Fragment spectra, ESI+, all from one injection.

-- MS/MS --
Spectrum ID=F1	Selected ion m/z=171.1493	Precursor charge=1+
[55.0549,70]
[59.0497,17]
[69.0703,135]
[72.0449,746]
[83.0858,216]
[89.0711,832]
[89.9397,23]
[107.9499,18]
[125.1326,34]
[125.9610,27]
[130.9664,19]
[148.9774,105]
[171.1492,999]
Ion C9H19N2O+, likely [M+H]+ of C9H18N2O; structure open. (p = 0.89). Observed at 10.5 min. Collision energy 30.
Structure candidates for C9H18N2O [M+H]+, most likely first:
- 3-Cyclohexyl-1,1-dimethylurea, CN(C)C(=O)NC1CCCCC1: 0.28
- none of these: 0.72

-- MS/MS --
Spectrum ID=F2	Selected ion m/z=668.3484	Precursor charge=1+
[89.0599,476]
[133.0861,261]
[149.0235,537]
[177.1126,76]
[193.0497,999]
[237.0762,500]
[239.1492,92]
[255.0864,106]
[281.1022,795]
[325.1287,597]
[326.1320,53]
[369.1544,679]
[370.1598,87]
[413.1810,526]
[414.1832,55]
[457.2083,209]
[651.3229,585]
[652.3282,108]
Losses from the precursor: NH3 to 651.3229. Tentative composition C30H54NO15+. (p = 0.60). Observed at 9.7 min. Collision energy 30.

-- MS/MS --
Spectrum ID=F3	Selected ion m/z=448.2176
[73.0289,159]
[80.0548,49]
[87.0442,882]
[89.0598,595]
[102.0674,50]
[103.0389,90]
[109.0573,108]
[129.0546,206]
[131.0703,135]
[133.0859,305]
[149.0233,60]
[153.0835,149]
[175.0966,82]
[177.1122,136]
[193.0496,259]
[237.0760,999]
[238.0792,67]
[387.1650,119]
Ion C20H34NO10+, likely [M+NH4]+ of C20H30O10; structure open. (p = 0.75) The spectrum may be mixed. Observed at 8.4 min. Collision energy 30.

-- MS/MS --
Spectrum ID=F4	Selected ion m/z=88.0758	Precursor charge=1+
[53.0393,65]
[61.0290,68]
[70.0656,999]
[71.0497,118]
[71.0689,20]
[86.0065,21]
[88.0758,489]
Losses from the precursor: NH3 to 71.0497, H2O to 70.0656. Main product ions: 71.0497 C4H7O+, 70.0656 C4H8N+, 53.0393 C4H5+. Ion C4H10NO+, likely [M+H]+ of C4H9NO; structure open. (p = 0.85). Observed at 8.8 min. Collision energy 30.
Structure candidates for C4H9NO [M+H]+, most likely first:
- 3-aminobut-3-en-2-ol, C=C(N)C(C)O: 0.06
- 1-aminobut-3-en-1-ol, C=CCC(N)O: 0.04
- 2-methylazetidin-2-ol, CC1(O)CCN1: 0.04
- none of these: 0.86

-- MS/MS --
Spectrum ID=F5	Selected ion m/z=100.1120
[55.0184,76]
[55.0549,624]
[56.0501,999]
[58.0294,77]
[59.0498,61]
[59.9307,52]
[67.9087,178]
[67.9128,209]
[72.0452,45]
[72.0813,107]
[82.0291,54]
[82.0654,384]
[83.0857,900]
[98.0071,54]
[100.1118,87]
Losses from the precursor: NH3 to 83.0857, C2H7N to 55.0549. Tentative composition C6H14N+. The call may need more than this one scan. (p = 0.84) The spectrum may be mixed. Observed at 8.5 min. Collision energy 30.
Structure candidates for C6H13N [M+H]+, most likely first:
- Cyclohexylamine, NC1CCCCC1: 0.42
- none of these: 0.58

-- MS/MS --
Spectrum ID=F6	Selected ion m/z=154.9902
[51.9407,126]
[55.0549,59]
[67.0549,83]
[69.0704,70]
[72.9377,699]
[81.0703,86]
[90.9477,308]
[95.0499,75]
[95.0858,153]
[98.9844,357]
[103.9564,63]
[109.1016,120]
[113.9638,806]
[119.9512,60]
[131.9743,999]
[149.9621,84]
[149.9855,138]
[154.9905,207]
Reads as inorganic or metal-containing ion. (p = 0.80). Observed at 9.0 min. Collision energy 30.

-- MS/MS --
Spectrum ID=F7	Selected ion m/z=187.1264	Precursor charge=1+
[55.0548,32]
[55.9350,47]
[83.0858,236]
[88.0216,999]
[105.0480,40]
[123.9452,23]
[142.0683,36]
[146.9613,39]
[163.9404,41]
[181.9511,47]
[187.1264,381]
Fragments: 88.0216 C3H6NS+, 83.0858 C6H11+. [M+H]+ of C9H18N2S; a weak lead is 3-cyclohexyl-1,1-dimethylthiourea, CN(C)C(=S)NC1CCCCC1 or something close to it. (p = 0.52). Observed at 9.0 min. Collision energy 30.
Structure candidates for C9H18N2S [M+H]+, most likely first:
- 3-cyclohexyl-1,1-dimethylthiourea, CN(C)C(=S)NC1CCCCC1: 0.47
- none of these: 0.53

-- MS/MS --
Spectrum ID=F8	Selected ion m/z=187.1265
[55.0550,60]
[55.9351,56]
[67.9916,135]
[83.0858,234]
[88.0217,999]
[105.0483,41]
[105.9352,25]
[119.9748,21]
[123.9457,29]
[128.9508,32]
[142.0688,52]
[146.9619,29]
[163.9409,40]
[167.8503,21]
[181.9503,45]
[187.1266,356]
Main product ions: 142.0688 C7H12NS+, 105.0483 C3H9N2S+, 88.0217 C3H6NS+, 83.0858 C6H11+, 55.0550 C4H7+. [M+H]+ of C9H18N2S; a weak lead is 3-cyclohexyl-1,1-dimethylthiourea, CN(C)C(=S)NC1CCCCC1 or something close to it. (p = 0.52). Observed at 9.5 min. Collision energy 30.
Structure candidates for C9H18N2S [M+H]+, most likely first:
- 3-cyclohexyl-1,1-dimethylthiourea, CN(C)C(=S)NC1CCCCC1: 0.47
- none of these: 0.53

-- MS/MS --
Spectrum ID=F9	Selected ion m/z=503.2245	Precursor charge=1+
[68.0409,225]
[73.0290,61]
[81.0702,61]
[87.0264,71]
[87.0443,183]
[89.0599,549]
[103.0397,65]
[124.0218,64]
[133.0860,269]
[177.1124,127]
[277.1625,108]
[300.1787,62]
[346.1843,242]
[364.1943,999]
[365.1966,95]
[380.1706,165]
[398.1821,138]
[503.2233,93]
Small ions: 89.0599 C4H9O2+, 87.0443 C4H7O2+, 81.0702 C6H9+. Candidate ion formulas, none certain: C23H39N2O6S2+ 0.12. Observed at 10.0 min. Collision energy 30.

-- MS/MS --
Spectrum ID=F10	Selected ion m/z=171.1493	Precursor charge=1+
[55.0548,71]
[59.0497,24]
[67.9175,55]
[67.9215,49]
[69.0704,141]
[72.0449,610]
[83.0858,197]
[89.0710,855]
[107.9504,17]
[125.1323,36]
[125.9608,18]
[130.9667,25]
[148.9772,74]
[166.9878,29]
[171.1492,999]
Ion C9H19N2O+, likely [M+H]+ of C9H18N2O; structure open. (p = 0.88). Observed at 9.6 min. Collision energy 30.
Structure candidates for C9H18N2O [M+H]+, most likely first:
- 3-Cyclohexyl-1,1-dimethylurea, CN(C)C(=O)NC1CCCCC1: 0.27
- none of these: 0.73

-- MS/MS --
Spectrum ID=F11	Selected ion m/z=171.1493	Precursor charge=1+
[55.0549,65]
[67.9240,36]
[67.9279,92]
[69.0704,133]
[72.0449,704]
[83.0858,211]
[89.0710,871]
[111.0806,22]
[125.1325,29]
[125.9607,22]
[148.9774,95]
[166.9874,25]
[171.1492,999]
Assigned ions: 89.0710 C3H9N2O+, 83.0858 C6H11+, 72.0449 C3H6NO+, 69.0704 C5H9+. Ion C9H19N2O+, likely [M+H]+ of C9H18N2O; structure open. (p = 0.88). Observed at 8.6 min. Collision energy 30.
Structure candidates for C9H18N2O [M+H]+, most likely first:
- 3-Cyclohexyl-1,1-dimethylurea, CN(C)C(=O)NC1CCCCC1: 0.27
- none of these: 0.73

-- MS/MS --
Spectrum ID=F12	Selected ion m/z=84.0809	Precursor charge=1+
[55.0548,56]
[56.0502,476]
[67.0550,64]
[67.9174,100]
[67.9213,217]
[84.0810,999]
Losses from the precursor: NH3 to 67.0550, C2H4 to 56.0502. Assigned ions: 67.0550 C5H7+, 56.0502 C3H6N+, 55.0548 C4H7+. Ion C5H10N+, likely [M+H]+ of C5H9N; structure open. (p = 0.77). Observed at 10.3 min. Collision energy 30.
Structure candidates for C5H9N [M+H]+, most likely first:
- Pentanenitrile, CCCCC#N: 0.35
- 2-Methylbutyronitrile, CCC(C)C#N: 0.06
- none of these: 0.59

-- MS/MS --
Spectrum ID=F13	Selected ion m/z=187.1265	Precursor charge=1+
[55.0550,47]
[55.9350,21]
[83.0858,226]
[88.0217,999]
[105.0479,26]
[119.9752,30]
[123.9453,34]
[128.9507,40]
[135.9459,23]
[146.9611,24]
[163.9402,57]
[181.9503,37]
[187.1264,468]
[M+H]+ of C9H18N2S; a weak lead is 3-cyclohexyl-1,1-dimethylthiourea, CN(C)C(=S)NC1CCCCC1 or something close to it. (p = 0.52). Observed at 9.8 min. Collision energy 30.
Structure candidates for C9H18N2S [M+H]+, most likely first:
- 3-cyclohexyl-1,1-dimethylthiourea, CN(C)C(=S)NC1CCCCC1: 0.47
- none of these: 0.53

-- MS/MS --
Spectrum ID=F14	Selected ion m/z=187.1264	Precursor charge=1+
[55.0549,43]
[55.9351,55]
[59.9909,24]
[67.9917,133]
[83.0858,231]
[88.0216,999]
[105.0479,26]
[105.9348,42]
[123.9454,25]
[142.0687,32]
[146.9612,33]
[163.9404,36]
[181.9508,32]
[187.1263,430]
[M+H]+ of C9H18N2S; a weak lead is 3-cyclohexyl-1,1-dimethylthiourea, CN(C)C(=S)NC1CCCCC1 or something close to it. (p = 0.52). Observed at 8.7 min. Collision energy 30.
Structure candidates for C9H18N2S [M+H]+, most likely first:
- 3-cyclohexyl-1,1-dimethylthiourea, CN(C)C(=S)NC1CCCCC1: 0.46
- none of these: 0.54

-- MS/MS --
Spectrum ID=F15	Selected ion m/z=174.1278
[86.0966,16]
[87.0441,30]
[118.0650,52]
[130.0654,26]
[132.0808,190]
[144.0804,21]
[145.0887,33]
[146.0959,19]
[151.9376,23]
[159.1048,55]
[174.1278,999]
Losses from the precursor: C2H4 to 146.0959, C3H6 to 132.0808, C4H8 to 118.0650. Likely 2,2,4-Trimethyl-1,2-dihydroquinoline, CC1=CC(C)(C)Nc2ccccc21 or a close isomer (C12H15N, [M+H]+). (p = 0.73). Observed at 8.5 min. Collision energy 30.
Structure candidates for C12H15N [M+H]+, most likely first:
- 2,2,4-Trimethyl-1,2-dihydroquinoline, CC1=CC(C)(C)Nc2ccccc21: 0.40
- none of these: 0.60

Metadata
Mass spectrometer: Thermo Scientific Q Exactive Plus
Repository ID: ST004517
